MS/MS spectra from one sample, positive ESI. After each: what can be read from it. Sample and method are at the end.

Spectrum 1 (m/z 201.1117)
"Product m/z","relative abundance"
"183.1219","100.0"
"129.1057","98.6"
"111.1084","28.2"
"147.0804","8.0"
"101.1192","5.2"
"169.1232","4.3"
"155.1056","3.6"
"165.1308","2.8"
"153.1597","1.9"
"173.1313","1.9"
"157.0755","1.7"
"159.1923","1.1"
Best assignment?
Tentative composition C10H17O4+. A better scan would help confirm this. Some main peaks are unassigned, so the spectrum may be mixed. RT 7.0 min.

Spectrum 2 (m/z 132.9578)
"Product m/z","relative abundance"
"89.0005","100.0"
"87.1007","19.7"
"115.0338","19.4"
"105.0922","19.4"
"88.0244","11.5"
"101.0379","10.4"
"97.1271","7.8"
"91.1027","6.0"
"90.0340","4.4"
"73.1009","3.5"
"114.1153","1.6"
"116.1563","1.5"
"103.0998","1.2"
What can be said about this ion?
Likely inorganic or metal-containing ion. A better scan would help confirm this. Estimated probability 0.64. RT 7.0 min.

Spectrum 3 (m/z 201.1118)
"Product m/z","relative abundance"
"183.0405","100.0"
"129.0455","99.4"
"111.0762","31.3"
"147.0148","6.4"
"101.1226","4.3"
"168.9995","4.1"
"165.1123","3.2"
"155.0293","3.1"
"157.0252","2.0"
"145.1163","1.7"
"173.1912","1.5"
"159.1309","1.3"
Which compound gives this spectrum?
Tentative composition C10H17O4+. A better scan would help confirm this. Some main peaks are unassigned, so the spectrum may be mixed. RT 7.0 min.

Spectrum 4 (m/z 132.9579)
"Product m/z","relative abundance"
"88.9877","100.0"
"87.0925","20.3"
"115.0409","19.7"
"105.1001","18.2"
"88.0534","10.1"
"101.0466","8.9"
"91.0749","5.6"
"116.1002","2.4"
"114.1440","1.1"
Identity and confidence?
Likely inorganic or metal-containing ion. A better scan would help confirm this. Estimated probability 0.67. RT 7.0 min.

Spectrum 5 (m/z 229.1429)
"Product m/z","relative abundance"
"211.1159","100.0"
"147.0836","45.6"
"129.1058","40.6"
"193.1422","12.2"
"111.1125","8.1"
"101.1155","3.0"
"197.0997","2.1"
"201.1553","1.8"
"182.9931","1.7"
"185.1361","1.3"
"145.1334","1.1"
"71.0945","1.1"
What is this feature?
Tentative composition C12H21O4+. A better scan would help confirm this. Some main peaks are unassigned, so the spectrum may be mixed. RT 7.0 min.

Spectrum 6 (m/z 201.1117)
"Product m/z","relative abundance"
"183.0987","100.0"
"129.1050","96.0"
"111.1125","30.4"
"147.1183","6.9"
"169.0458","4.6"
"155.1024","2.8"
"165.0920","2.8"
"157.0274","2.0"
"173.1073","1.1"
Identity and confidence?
Tentative composition C10H17O4+. A better scan would help confirm this. Some main peaks are unassigned, so the spectrum may be mixed. RT 7.0 min.

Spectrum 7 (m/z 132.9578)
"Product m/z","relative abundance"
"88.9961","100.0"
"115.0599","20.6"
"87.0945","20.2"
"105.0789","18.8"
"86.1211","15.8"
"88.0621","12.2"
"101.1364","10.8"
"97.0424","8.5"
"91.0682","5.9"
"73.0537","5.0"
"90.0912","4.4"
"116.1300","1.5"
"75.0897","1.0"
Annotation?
Likely inorganic or metal-containing ion. A better scan would help confirm this. Estimated probability 0.65. RT 7.0 min.

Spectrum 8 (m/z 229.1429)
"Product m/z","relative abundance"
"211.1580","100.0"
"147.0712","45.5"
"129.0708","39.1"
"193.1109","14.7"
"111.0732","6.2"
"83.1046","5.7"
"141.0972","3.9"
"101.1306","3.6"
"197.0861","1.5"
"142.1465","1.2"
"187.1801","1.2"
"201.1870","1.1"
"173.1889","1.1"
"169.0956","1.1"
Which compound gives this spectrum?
Tentative composition C12H21O4+. A better scan would help confirm this. Some main peaks are unassigned, so the spectrum may be mixed. RT 7.0 min.

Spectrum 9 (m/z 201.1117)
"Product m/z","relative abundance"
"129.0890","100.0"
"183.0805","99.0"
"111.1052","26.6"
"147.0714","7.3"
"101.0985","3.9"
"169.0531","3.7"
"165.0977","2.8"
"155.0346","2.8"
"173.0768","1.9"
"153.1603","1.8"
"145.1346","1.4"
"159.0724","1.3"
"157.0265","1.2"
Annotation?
Tentative composition C10H17O4+. A better scan would help confirm this. Some main peaks are unassigned, so the spectrum may be mixed. RT 7.0 min.

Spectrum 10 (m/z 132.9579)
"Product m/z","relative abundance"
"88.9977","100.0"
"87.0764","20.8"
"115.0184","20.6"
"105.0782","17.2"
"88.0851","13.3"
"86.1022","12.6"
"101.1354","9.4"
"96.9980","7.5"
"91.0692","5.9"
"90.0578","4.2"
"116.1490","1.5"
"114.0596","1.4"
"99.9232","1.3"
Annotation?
Likely inorganic or metal-containing ion. A better scan would help confirm this. Estimated probability 0.68. RT 7.0 min.

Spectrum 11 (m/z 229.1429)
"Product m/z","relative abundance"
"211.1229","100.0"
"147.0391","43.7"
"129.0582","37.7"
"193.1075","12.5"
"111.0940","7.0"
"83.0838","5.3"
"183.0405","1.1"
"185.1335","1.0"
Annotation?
Tentative composition C12H21O4+. A better scan would help confirm this. Some main peaks are unassigned, so the spectrum may be mixed. RT 7.1 min.

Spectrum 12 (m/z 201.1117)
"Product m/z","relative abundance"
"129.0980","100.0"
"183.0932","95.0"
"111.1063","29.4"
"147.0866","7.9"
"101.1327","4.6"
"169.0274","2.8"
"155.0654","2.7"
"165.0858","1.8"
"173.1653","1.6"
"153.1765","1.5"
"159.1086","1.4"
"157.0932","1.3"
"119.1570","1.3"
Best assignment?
Tentative composition C10H17O4+. A better scan would help confirm this. Some main peaks are unassigned, so the spectrum may be mixed. RT 7.1 min.

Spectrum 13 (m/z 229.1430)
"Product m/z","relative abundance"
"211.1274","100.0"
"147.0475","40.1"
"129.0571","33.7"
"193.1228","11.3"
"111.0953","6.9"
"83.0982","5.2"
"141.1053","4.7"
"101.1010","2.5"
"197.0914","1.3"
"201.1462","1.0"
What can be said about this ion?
Tentative composition C12H21O4+. A better scan would help confirm this. Some main peaks are unassigned, so the spectrum may be mixed. RT 7.1 min.

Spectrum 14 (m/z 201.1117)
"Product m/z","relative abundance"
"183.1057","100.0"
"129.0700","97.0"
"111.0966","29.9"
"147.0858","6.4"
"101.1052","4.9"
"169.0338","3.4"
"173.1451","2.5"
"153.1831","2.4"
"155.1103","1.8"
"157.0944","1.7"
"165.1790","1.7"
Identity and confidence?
Tentative composition C10H17O4+. A better scan would help confirm this. Some main peaks are unassigned, so the spectrum may be mixed. RT 7.1 min.

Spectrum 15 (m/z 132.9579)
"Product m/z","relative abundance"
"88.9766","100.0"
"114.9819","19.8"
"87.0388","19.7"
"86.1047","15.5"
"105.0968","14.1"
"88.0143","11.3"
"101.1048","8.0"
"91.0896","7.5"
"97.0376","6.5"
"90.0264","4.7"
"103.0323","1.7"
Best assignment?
Likely inorganic or metal-containing ion. A better scan would help confirm this. Estimated probability 0.75. RT 7.1 min.

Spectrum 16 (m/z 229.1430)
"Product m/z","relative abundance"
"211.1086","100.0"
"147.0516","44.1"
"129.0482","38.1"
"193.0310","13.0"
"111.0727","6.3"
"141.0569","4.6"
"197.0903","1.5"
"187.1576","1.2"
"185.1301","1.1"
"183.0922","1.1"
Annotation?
Tentative composition C12H21O4+. A better scan would help confirm this. Some main peaks are unassigned, so the spectrum may be mixed. RT 7.1 min.

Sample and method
Source: Homo sapiens
MS platform: LTQ Orbitrap Velos (Thermo Scientific)
Study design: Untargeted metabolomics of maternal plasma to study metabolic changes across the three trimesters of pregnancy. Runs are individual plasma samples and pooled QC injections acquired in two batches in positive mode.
Run details: material: maternal plasma
Title: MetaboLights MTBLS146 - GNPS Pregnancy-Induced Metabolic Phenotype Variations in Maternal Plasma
Keywords: Homo sapiens
MassIVE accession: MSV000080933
